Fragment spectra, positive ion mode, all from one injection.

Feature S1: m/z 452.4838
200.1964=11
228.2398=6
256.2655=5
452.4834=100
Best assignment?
Best ion formula, uncertain: C30H62NO+. A better scan would help confirm this. Retention 12.1 min.

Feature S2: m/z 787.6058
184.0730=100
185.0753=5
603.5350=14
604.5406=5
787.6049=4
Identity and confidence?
Best ion formula, uncertain: C44H85NO8P+. Likely class: Glycerophospholipids. The selected precursor is its M+1 isotope peak. (p = 0.90). Retention 13.2 min.

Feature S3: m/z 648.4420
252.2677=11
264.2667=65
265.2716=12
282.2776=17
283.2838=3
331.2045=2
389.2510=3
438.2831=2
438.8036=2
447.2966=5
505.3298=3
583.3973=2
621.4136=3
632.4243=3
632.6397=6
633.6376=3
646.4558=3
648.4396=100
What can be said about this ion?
Best ion formula, uncertain: C39H63NNaO3S+. A better scan would help confirm this. (p = 0.63). Retention 11.5 min.
Peaks: 252.2677 C17H34N+; 282.2776 C18H36NO+; 389.2510 C24H37O2S+; 648.4396 C39H63NNaO3S+ (precursor)

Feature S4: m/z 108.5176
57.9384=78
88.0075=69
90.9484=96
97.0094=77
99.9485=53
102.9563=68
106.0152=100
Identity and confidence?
Likely inorganic or metal-containing ion. A better scan would help confirm this. (p = 0.78). Retention 13.2 min.

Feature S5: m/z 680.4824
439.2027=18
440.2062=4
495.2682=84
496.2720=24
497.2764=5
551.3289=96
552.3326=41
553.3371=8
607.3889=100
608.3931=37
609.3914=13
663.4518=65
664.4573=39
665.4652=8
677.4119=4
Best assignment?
[M+NH4]+ of C42H63O4P, probably Tris(2,4-di-tert-butylphenyl)phosphate, CC(C)(C)c1ccc(OP(=O)(Oc2ccc(C(C)(C)C)cc2C(C)(C)C)Oc2ccc(C(C)(C)C)cc2C(C)(C)C)c(C(C)(C)C)c1. Likely class: Organic phosphoric acids and derivatives. (p = 0.80). Retention 11.8 min.
Possible structures for C42H63O4P [M+NH4]+ (probability): Tris(2,4-di-tert-butylphenyl)phosphate, CC(C)(C)c1ccc(OP(=O)(Oc2ccc(C(C)(C)C)cc2C(C)(C)C)Oc2ccc(C(C)(C)C)cc2C(C)(C)C)c(C(C)(C)C)c1: 0.80; none of these: 0.20
Peaks: 439.2027 C26H32O4P+; 495.2682 C30H40O4P+; 551.3289 C34H48O4P+; 607.3889 C38H56O4P+ (C4H11N lost); 663.4518 C42H64O4P+ (NH3 lost); 664.4573 C42H65O4P+•

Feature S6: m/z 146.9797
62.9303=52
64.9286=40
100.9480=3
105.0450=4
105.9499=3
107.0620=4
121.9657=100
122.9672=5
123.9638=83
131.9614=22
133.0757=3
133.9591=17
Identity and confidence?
Likely inorganic or metal-containing ion. (p = 0.80). Retention 13.2 min.

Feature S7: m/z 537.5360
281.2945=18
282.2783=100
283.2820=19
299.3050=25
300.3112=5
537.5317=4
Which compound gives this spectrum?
Tentatively N-[2-(hexadecanoylamino)ethyl]hexadecanamide, CCCCCCCCCCCCCCCC(=O)NCCNC(=O)CCCCCCCCCCCCCCC or a related isomer (C34H68N2O2, [M+H]+). Likely class: Fatty Acyls. (p = 0.68). Retention 12.0 min.
Possible structures for C34H68N2O2 [M+H]+ (probability): N-[2-(hexadecanoylamino)ethyl]hexadecanamide, CCCCCCCCCCCCCCCC(=O)NCCNC(=O)CCCCCCCCCCCCCCC: 0.68; none of these: 0.32
Peaks: 281.2945 C18H37N2+; 282.2783 C18H36NO+; 299.3050 C18H39N2O+; 537.5317 C34H69N2O2+ (precursor)

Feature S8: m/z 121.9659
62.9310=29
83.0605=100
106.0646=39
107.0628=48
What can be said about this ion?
Likely inorganic or metal-containing ion. A better scan would help confirm this. (p = 0.69). Retention 13.2 min.

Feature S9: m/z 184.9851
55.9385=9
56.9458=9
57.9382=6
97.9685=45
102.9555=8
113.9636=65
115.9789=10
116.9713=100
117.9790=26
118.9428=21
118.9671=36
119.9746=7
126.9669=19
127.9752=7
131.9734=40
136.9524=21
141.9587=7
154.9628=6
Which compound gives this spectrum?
Likely inorganic or metal-containing ion. A better scan would help confirm this. (p = 0.78). Retention 13.3 min.

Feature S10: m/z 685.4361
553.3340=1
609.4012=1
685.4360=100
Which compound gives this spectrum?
[M+Na]+ of C42H63O4P, probably Tris(2,4-di-tert-butylphenyl)phosphate, CC(C)(C)c1ccc(OP(=O)(Oc2ccc(C(C)(C)C)cc2C(C)(C)C)Oc2ccc(C(C)(C)C)cc2C(C)(C)C)c(C(C)(C)C)c1. Likely class: Organic phosphoric acids and derivatives. Another ion of the same compound would help confirm this. (p = 0.75). Retention 11.8 min.
Peaks: 609.4012 C36H59NaO4P+ (C6H4 lost); 685.4360 C42H63NaO4P+ (precursor)

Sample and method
Source given for the study: food metagenome
Acquired on: maXis
Study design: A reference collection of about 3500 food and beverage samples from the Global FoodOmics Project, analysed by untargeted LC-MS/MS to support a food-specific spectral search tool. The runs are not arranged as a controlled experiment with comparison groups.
Material: food and beverage
Extract: ethanol
Method: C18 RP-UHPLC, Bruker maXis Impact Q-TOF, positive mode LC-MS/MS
Data set: Global Foodomics dataset 3500
